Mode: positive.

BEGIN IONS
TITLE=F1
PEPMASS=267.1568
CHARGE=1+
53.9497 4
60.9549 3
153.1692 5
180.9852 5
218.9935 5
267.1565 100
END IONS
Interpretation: Best ion formula, uncertain: C13H24NaO4+. A better scan would help confirm this. It comes off at 156 s.

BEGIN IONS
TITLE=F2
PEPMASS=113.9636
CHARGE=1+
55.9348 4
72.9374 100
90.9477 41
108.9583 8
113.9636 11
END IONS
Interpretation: Reads as iron adduct ion (FeC2H4NO+). It comes off at 156 s.

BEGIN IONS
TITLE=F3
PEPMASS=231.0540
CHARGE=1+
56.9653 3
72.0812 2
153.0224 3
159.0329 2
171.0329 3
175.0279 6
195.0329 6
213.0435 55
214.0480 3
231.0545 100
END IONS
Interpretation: Reads as metal adduct ion. It comes off at 158 s.

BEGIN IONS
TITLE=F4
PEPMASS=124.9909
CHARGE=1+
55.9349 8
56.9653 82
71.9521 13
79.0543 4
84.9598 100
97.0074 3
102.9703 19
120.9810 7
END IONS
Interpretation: Reads as inorganic or metal-containing ion. It comes off at 161 s.

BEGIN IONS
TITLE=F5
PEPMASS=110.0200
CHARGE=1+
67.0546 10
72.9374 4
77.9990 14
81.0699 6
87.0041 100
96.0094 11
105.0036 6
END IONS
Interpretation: Reads as magnesium adduct ion (MgC2H4N3O+). A better scan would help confirm this. It comes off at 165 s.

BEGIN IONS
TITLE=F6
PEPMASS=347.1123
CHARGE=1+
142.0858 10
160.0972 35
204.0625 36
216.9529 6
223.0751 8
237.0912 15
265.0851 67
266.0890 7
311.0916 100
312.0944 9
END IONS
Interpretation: Likely formula C18H18O7 ([M+H]+, ion C18H19O7+). It comes off at 168 s.
Possible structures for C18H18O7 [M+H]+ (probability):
Icacenone, O=C1CC2C(CC3OC(=O)C4C3C23COC4(O)C(O)C3)c2occc21: 10%
O=C1OCC(C(O)c2ccc(O)c(O)c2)C1Cc1ccc(O)c(O)c1: 6%
O=C(O)CCCC1=C(CCCC(=O)O)C(=O)c2c(O)cccc2C1=O: 3%
not listed: 81%
Peak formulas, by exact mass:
223.0751: C15H11O2+
237.0912: C16H13O2+
265.0851: C17H13O3+ (loss of CH6O4)
311.0916: C18H15O5+ (loss of 2 H2O)

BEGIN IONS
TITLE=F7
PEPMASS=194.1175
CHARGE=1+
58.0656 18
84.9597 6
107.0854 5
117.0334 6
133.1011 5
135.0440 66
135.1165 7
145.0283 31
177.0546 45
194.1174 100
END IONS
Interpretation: Best ion formula, uncertain: C11H16NO2+. It comes off at 168 s.
Possible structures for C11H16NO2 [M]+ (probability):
(4-carboxyphenyl)methyl-trimethylazanium, C[N+](C)(C)Cc1ccc(C(=O)O)cc1: 16%
not listed: 84%
Peak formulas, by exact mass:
58.0656: C3H8N+
107.0854: C8H11+ (loss of C3H5NO2)
117.0334: C8H5O+ (loss of C3H11NO)
133.1011: C10H13+ (loss of CH3NO2)
135.0440: C8H7O2+ (loss of C3H9N)
135.1165: C10H15+ (loss of CHNO2)
194.1174: precursor

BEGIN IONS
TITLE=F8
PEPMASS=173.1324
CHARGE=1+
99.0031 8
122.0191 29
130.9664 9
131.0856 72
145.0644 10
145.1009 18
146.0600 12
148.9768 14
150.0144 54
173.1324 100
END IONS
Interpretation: Composition C13H17+; not identified further. It comes off at 169 s.

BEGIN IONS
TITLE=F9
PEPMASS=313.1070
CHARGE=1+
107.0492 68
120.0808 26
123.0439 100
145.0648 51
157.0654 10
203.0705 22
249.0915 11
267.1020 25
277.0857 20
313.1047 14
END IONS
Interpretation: Losses from the precursor: 2 H2O to 277.0857, CH2O2 to 267.1020, CH2O2 + H2O to 249.0915. By mass alone: 123.0439 C7H7O2+, 120.0808 C8H10N+, 107.0492 C7H7O+. Possible markers: 120.0808 (phenylalanine immonium). It comes off at 171 s.

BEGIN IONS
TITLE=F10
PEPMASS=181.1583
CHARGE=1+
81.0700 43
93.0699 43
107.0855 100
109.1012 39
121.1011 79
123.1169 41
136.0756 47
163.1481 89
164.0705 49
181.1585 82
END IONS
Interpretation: Likely formula C12H20O ([M+H]+, ion C12H21O+). It comes off at 172 s.
Peak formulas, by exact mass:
81.0700: C6H9+
93.0699: C7H9+ (loss of C5H12O)
107.0855: C8H11+ (loss of C4H10O)
109.1012: C8H13+ (loss of C4H8O)
121.1011: C9H13+ (loss of C3H8O)
123.1169: C9H15+ (loss of C3H6O)
163.1481: C12H19+ (loss of H2O)
181.1585: precursor

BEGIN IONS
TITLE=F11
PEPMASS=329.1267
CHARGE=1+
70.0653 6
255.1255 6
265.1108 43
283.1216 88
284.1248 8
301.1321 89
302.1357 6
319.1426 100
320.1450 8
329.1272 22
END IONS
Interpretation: Losses from the precursor: CO to 301.1321, CH2O2 to 283.1216, CH2O2 + H2O to 265.1108. By mass alone: 70.0653 C4H8N+. It comes off at 172 s.

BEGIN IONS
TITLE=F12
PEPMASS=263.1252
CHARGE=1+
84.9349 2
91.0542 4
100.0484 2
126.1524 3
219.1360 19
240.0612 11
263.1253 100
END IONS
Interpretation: Likely formula C13H20O4 ([M+Na]+, ion C13H20NaO4+). It comes off at 174 s.
Peak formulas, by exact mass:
91.0542: C7H7+
219.1360: C12H20NaO2+ (loss of CO2)
263.1253: precursor

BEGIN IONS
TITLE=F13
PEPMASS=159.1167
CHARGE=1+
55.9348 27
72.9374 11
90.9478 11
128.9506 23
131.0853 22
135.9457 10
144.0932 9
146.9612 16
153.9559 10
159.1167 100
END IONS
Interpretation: Composition C12H15+; not identified further. A better scan would help confirm this. It comes off at 176 s.

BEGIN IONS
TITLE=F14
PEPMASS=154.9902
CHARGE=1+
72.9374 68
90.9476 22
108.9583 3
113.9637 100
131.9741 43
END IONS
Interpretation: Reads as inorganic or metal-containing ion. It comes off at 177 s.

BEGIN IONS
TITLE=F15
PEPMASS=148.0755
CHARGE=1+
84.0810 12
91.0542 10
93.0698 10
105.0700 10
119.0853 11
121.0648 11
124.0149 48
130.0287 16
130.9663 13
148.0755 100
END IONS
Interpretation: Best ion formula, uncertain: C9H10NO+. It comes off at 178 s.

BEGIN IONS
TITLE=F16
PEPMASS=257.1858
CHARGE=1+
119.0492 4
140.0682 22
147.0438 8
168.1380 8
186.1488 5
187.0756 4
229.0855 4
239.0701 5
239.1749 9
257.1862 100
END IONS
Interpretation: Best ion formula, uncertain: C13H25N2O3+. A better scan would help confirm this. It comes off at 180 s.

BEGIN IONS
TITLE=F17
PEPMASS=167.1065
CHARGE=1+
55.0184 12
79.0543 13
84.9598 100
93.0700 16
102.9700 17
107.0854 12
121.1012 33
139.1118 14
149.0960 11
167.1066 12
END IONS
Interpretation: Composition C10H15O2+; not identified further. It comes off at 182 s.

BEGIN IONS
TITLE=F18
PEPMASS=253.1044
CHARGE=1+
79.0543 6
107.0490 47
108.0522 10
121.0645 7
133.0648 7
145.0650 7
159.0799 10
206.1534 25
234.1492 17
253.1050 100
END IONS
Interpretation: By mass alone: 79.0543 C6H7+. It comes off at 182 s.

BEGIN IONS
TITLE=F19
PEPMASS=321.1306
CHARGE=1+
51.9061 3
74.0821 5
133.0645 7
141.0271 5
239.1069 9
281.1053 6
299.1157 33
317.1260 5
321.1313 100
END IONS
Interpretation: Best ion formula, uncertain: C15H22NaO6+. This ion alone may not settle the call. It comes off at 184 s.

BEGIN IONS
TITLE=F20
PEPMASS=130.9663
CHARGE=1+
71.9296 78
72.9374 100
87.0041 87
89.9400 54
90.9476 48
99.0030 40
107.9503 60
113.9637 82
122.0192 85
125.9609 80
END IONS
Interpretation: Reads as iron adduct ion (FeC2H5NO2+). It comes off at 186 s.

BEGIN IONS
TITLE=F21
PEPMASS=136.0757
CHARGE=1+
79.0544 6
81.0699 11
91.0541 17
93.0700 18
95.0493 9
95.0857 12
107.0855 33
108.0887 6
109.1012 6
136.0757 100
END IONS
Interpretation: Composition C8H10NO+; not identified further. It comes off at 187 s.
Peak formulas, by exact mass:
79.0544: C6H7+ (loss of C2H3NO)
81.0699: C6H9+ (loss of C2HNO)
91.0541: C7H7+ (loss of CH3NO)
93.0700: C7H9+ (loss of HNCO)
95.0493: C6H7O+ (loss of C2H3N)
136.0757: precursor

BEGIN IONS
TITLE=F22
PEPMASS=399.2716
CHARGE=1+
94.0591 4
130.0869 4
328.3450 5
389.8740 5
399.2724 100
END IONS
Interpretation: Best ion formula, uncertain: C20H40NaO6+. A better scan would help confirm this. It comes off at 187 s.

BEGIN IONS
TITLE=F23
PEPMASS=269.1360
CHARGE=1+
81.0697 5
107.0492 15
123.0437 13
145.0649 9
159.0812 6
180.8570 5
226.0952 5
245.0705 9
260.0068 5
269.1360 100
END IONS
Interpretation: Best ion formula, uncertain: C12H22NaO5+. This ion alone may not settle the call. It comes off at 188 s.
Peak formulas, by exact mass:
81.0697: C6H9+
107.0492: C7H7O+
123.0437: C7H7O2+
145.0649: C10H9O+
159.0812: C11H11O+
269.1360: precursor

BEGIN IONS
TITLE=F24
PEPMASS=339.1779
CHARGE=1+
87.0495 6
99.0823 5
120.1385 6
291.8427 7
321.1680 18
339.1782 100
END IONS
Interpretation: Best ion formula, uncertain: C16H28NaO6+. It comes off at 189 s.

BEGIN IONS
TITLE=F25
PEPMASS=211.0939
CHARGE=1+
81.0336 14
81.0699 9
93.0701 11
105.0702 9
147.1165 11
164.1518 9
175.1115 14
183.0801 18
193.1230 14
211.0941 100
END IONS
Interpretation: Likely formula C9H16O4 ([M+Na]+, ion C9H16NaO4+). It comes off at 189 s.

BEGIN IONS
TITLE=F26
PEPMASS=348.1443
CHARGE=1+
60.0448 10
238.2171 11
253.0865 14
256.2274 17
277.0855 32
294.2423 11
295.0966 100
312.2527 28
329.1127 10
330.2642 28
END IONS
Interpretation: Likely formula C18H18O6 ([M+NH4]+, ion C18H22NO6+). It comes off at 189 s.
Possible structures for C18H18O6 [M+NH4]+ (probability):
O=C(O)CCc1ccc(O)c(-c2cc(CCC(=O)O)ccc2O)c1: 12%
not listed: 88%
Peak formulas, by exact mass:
253.0865: C16H13O3+ (loss of C2H9NO3)
277.0855: C18H13O3+ (loss of H9NO3)
295.0966: C18H15O4+ (loss of 2 H2O + NH3)

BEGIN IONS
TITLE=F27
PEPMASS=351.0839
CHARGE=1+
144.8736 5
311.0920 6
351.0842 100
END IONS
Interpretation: Best ion formula, uncertain: C18H16NaO6+. A better scan would help confirm this. It comes off at 190 s.
Peak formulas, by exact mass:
311.0920: C18H15O5+ (loss of HNaO)
351.0842: precursor

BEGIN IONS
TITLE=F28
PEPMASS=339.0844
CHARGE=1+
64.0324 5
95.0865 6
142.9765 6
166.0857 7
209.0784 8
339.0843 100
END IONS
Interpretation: Best ion formula, uncertain: C17H16NaO6+. A better scan would help confirm this. It comes off at 191 s.

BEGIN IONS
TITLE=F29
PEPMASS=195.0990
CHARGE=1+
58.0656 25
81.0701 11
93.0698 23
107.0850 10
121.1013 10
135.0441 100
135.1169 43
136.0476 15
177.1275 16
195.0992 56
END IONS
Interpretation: Best ion formula, uncertain: C9H16NaO3+. This spectrum alone may not be enough to confirm it. It comes off at 193 s.

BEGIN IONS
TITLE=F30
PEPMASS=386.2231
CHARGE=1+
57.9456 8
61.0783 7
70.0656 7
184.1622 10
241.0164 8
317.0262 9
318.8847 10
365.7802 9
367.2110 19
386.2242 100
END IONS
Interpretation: Best ion formula, uncertain: C25H28N3O+. A better scan would help confirm this. It comes off at 193 s.

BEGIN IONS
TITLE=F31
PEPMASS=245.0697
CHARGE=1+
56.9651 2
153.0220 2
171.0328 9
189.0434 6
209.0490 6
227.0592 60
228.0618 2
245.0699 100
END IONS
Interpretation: Reads as metal adduct ion. It comes off at 193 s.

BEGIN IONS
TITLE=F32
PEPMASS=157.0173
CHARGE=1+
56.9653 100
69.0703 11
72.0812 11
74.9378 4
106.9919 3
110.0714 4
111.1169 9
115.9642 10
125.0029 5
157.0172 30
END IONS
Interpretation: Reads as inorganic or metal-containing ion. It comes off at 194 s.

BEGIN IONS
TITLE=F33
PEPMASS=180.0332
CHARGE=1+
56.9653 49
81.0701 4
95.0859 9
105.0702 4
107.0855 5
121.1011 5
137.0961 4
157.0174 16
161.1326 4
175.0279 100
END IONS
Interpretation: Reads as calcium adduct ion (CaC7H10NO2+). It comes off at 194 s.

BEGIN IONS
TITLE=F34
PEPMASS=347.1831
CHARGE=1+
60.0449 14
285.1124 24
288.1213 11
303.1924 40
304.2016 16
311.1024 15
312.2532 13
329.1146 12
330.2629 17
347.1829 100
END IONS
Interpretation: Best ion formula, uncertain: C18H28NaO5+. This ion alone may not settle the call. It comes off at 196 s.

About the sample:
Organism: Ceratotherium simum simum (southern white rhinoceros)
Acquired on: Q Exactive
Method: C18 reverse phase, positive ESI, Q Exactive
Extract: methanol-water (1:1)
Material: feces
Sex: female
Latitude and longitude as deposited: 32.88 N, 117.23 W
Health: healthy
Setting: zoo
Title: SD Zoo - Rhino fecal samples 2019
Accession: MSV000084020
